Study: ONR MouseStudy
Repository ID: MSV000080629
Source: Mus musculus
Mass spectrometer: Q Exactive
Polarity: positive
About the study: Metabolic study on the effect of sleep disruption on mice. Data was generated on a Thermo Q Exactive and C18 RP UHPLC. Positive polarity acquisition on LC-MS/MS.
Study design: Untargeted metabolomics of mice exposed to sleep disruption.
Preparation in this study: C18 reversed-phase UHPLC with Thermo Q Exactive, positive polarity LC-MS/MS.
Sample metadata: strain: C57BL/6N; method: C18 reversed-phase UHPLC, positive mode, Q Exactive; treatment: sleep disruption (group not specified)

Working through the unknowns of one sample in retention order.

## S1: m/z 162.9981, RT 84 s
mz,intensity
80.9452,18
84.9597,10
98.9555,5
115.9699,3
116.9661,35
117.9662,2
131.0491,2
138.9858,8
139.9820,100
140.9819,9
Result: Likely inorganic or metal-containing ion.

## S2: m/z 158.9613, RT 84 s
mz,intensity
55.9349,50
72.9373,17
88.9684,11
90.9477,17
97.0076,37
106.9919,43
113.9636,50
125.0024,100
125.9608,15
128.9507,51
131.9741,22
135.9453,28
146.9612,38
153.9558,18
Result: Likely inorganic or metal-containing ion.

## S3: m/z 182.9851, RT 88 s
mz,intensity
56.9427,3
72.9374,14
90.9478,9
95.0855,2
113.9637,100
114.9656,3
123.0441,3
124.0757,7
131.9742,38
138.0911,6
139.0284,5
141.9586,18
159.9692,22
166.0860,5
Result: Likely inorganic or metal-containing ion.

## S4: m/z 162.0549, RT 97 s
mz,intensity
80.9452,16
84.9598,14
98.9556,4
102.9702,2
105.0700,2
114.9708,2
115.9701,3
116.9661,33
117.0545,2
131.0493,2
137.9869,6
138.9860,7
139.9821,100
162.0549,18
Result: Reads as magnesium adduct ion (MgC3H12N3OS+).

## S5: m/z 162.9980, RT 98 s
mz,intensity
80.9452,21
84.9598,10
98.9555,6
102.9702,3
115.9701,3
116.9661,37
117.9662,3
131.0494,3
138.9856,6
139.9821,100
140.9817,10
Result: Likely inorganic or metal-containing ion.

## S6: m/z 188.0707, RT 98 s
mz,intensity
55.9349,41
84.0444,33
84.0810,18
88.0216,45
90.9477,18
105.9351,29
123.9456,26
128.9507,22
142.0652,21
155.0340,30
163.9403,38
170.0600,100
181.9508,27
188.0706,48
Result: Ion formula C11H10NO2+; adduct and structure open. May be an in-source fragment. Much of the strong signal is not assigned to this ion.

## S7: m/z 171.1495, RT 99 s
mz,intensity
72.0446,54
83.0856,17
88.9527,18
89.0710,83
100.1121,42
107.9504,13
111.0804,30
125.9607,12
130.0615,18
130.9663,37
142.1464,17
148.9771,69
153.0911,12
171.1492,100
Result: Ion C9H19N2O+, likely [M+H]+ of C9H18N2O; structure open.
Annotated peaks: 72.0446 C3H6NO+ (C6H13N lost); 83.0856 C6H11+ (C3H8N2O lost); 89.0710 C3H9N2O+ (C6H10 lost); 100.1121 C6H14N+ (C3H5NO lost); 111.0804 C7H11O+ (C2H8N2 lost); 171.1492 C9H19N2O+ precursor

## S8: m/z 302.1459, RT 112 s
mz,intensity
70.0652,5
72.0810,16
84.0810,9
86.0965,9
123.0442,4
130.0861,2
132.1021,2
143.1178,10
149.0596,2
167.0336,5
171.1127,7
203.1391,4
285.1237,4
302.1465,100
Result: Small ions: 86.0965 C5H12N+, 84.0810 C5H10N+, 72.0810 C4H10N+, 70.0652 C4H8N+. No formula scored well. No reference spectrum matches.

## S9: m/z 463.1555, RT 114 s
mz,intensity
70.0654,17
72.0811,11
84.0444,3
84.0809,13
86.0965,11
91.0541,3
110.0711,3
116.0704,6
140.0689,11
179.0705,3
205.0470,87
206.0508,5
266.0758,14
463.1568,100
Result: Small ions: 116.0704 C5H10NO2+, 86.0965 C5H12N+, 84.0809 C5H10N+, 72.0811 C4H10N+, 70.0654 C4H8N+. No formula scored well. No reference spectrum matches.

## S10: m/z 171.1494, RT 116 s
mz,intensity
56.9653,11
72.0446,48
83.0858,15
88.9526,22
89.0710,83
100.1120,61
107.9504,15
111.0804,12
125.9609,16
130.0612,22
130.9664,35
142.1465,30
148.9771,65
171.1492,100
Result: Ion C9H19N2O+, likely [M+H]+ of C9H18N2O; structure open.
Annotated peaks: 72.0446 C3H6NO+ (C6H13N lost); 83.0858 C6H11+ (C3H8N2O lost); 89.0710 C3H9N2O+ (C6H10 lost); 100.1120 C6H14N+ (C3H5NO lost); 111.0804 C7H11O+ (C2H8N2 lost); 171.1492 C9H19N2O+ precursor

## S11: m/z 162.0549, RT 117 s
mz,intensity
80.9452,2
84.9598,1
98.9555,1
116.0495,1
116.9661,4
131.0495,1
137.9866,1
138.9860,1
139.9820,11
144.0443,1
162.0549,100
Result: Reads as magnesium adduct ion (MgC3H12N3OS+).

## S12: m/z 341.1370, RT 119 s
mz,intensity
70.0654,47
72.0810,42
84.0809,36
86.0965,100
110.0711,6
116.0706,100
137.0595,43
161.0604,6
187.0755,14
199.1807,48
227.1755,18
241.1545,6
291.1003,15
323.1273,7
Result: Small ions: 116.0706 C5H10NO2+, 86.0965 C5H12N+, 84.0809 C5H10N+, 72.0810 C4H10N+, 70.0654 C4H8N+. Tentative formulas, best first: C12H25N2O7S+ (92% of fragment height). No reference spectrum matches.

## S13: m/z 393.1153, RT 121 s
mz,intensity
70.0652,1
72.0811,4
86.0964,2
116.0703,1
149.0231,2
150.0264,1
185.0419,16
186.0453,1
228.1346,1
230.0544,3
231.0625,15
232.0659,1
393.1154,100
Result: Neutral losses: C6H10O5 to 231.0625. Small ions: 116.0703 C5H10NO2+, 86.0964 C5H12N+, 72.0811 C4H10N+, 70.0652 C4H8N+. No formula scored well. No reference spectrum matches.

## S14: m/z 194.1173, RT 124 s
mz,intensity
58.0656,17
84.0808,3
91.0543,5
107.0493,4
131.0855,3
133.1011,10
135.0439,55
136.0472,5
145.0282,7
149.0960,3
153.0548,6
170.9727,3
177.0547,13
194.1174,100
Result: Ion C11H16NO2+, likely [M+H]+ of C11H15NO2; structure open.
Annotated peaks: 58.0656 C3H8N+ (C8H8O2 lost); 84.0808 C5H10N+ (C6H6O2 lost); 91.0543 C7H7+ (C4H9NO2 lost); 107.0493 C7H7O+ (C4H9NO lost); 131.0855 C10H11+ (CH5NO2 lost); 133.1011 C10H13+ (CH3NO2 lost); 135.0439 C8H7O2+ (C3H9N lost); 149.0960 C10H13O+ (CH3NO lost); 194.1174 C11H16NO2+ precursor

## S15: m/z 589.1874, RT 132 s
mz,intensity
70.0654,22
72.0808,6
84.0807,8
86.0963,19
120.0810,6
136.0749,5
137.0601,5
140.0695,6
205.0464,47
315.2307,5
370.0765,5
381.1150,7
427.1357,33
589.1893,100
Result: Neutral losses: C6H10O5 to 427.1357. Small ions: 120.0810 C8H10N+, 86.0963 C5H12N+, 84.0807 C5H10N+, 72.0808 C4H10N+, 70.0654 C4H8N+. Tentative formulas, best first: C24H33N2O15+ (96% of fragment height). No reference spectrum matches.

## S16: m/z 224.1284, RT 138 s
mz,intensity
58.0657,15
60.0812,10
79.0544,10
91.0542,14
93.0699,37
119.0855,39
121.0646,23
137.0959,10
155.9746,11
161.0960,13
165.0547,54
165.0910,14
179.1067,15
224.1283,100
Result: Best ion formula, uncertain: C12H18NO3+.
Annotated peaks: 58.0657 C3H8N+ (C9H10O3 lost); 60.0812 C3H10N+ (C9H8O3 lost); 79.0544 C6H7+ (C6H11NO3 lost); 91.0542 C7H7+ (C5H11NO3 lost); 93.0699 C7H9+ (C5H9NO3 lost); 119.0855 C9H11+ (C3H7NO3 lost); 121.0646 C8H9O+ (C4H9NO2 lost); 137.0959 C9H13O+ (C3H5NO2 lost); 161.0960 C11H13O+ (CH5NO2 lost); 165.0547 C9H9O3+ (C3H9N lost); 165.0910 C10H13O2+ (C2H5NO lost); 179.1067 C11H15O2+ (CH3NO lost); 224.1283 C12H18NO3+ precursor

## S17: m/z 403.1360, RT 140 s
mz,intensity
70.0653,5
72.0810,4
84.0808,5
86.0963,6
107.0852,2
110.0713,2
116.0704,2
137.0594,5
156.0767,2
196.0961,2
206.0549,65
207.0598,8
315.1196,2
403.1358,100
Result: [M+Na]+ of C19H24O8; best candidate, uncertain: COc1cc(C(O)C(CO)Oc2c(OC)cc(CO)cc2OC)ccc1O. Likely class: Dibenzylbutane lignans.
Annotated peaks: 137.0594 C8H9O2+; 206.0549 C9H11NaO4+•; 403.1358 C19H24NaO8+ precursor
Chance of each structure for C19H24O8 [M+Na]+: COc1cc(C(O)C(CO)Oc2c(OC)cc(CO)cc2OC)ccc1O, p=0.53; other, p=0.47

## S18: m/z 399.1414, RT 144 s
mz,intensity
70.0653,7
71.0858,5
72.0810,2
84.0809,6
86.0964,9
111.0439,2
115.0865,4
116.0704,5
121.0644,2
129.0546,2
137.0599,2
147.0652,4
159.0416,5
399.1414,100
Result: Small ions: 116.0704 C5H10NO2+, 115.0865 C5H11N2O+, 86.0964 C5H12N+, 84.0809 C5H10N+, 72.0810 C4H10N+, 71.0858 C5H11+, 70.0653 C4H8N+. Tentative formulas, best first: C15H23N6O5S+ (100% of fragment height). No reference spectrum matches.

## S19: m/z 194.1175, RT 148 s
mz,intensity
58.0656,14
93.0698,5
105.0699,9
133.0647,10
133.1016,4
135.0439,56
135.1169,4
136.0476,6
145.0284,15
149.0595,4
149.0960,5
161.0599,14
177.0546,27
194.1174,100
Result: Best ion formula, uncertain: C11H16NO2+.
Annotated peaks: 58.0656 C3H8N+ (C8H8O2 lost); 93.0698 C7H9+ (C4H7NO2 lost); 105.0699 C8H9+ (C3H7NO2 lost); 133.0647 C9H9O+ (C2H7NO lost); 133.1016 C10H13+ (CH3NO2 lost); 135.0439 C8H7O2+ (C3H9N lost); 135.1169 C10H15+ (CHNO2 lost); 149.0595 C9H9O2+ (C2H7N lost); 149.0960 C10H13O+ (CH3NO lost); 194.1174 C11H16NO2+ precursor
Chance of each structure for C11H16NO2 [M]+: (4-carboxyphenyl)methyl-trimethylazanium, C[N+](C)(C)Cc1ccc(C(=O)O)cc1, p=0.16; other, p=0.84

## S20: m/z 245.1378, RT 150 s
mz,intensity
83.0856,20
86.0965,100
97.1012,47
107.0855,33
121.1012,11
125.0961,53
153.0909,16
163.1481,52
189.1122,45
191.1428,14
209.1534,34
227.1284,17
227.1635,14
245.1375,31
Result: Neutral losses: H2O to 227.1284, C6H10O5 to 83.0856. Small ions: 121.1012 C9H13+, 107.0855 C8H11+, 97.1012 C7H13+, 86.0965 C5H12N+, 83.0856 C6H11+. No formula scored well. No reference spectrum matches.

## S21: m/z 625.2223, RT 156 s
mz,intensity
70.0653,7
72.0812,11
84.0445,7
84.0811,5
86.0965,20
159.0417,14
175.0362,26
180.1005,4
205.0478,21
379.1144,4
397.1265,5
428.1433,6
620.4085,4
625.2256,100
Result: Small ions: 86.0965 C5H12N+, 84.0811 C5H10N+, 84.0445 C4H6NO+, 72.0812 C4H10N+, 70.0653 C4H8N+. No formula scored well. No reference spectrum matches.

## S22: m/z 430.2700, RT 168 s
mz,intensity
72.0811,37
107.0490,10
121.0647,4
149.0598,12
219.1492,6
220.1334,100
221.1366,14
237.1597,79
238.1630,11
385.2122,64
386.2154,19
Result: Neutral losses: C2H7N to 385.2122. Small ions: 72.0811 C4H10N+. Tentative formulas, best first: C24H36N3O4+ (85% of fragment height). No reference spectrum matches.

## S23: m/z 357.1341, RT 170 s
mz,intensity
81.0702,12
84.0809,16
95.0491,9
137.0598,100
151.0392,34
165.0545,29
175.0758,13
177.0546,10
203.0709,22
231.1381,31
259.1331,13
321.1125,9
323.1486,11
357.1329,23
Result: Neutral losses: H2S to 323.1486. Small ions: 84.0809 C5H10N+, 81.0702 C6H9+. No formula scored well. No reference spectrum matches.

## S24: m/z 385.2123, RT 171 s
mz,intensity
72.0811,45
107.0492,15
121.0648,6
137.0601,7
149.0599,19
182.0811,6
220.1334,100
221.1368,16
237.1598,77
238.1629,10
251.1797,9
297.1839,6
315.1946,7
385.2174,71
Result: Small ions: 72.0811 C4H10N+. Tentative formulas, best first: C22H29N2O4+ (87% of fragment height). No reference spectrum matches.

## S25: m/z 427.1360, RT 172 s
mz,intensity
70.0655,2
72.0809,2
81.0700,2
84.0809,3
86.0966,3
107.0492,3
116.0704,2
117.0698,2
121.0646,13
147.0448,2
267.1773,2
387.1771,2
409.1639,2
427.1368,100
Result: Small ions: 117.0698 C9H9+, 116.0704 C5H10NO2+, 86.0966 C5H12N+, 84.0809 C5H10N+, 81.0700 C6H9+, 72.0809 C4H10N+, 70.0655 C4H8N+. Tentative formulas, best first: C18H23N2O10+ (79% of fragment height). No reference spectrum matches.

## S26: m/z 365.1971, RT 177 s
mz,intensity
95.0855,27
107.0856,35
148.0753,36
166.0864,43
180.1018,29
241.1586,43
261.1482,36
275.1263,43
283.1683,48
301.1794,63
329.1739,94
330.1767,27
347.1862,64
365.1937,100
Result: Neutral losses: H2O to 347.1862. Small ions: 107.0856 C8H11+, 95.0855 C7H11+. No formula scored well. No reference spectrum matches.

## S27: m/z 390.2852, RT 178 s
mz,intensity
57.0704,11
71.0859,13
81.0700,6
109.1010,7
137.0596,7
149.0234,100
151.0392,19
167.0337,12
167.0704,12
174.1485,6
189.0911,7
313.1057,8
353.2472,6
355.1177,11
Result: Ion C20H40NO6+, likely [M+NH4]+ of C20H36O6; structure open. This scan alone may not settle the call.
Annotated peaks: 57.0704 C4H9+; 71.0859 C5H11+; 81.0700 C6H9+; 109.1010 C8H13+; 137.0596 C8H9O2+; 149.0234 C8H5O3+; 151.0392 C8H7O3+; 167.0337 C8H7O4+; 167.0704 C9H11O3+; 174.1485 C9H20NO2+; 189.0911 C12H13O2+

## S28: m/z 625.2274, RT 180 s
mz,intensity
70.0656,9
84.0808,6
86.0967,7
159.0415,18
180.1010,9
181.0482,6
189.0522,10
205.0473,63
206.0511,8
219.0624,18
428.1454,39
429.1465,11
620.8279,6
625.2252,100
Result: Small ions: 86.0967 C5H12N+, 84.0808 C5H10N+, 70.0656 C4H8N+. No formula scored well. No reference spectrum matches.

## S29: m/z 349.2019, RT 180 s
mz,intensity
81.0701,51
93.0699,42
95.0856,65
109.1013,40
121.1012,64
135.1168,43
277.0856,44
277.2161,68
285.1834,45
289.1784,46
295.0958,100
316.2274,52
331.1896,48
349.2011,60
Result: Ion C20H29O5+, likely [M+H]+ of C20H28O5; structure open.
Annotated peaks: 81.0701 C6H9+; 93.0699 C7H9+; 95.0856 C7H11+; 109.1013 C8H13+; 121.1012 C9H13+; 135.1168 C10H15+; 277.2161 C18H29O2+ (C2O3 lost); 285.1834 C19H25O2+ (CH2O2 + H2O lost); 289.1784 C18H25O3+ (C2H4O2 lost); 331.1896 C20H27O4+ (H2O lost); 349.2011 C20H29O5+ precursor
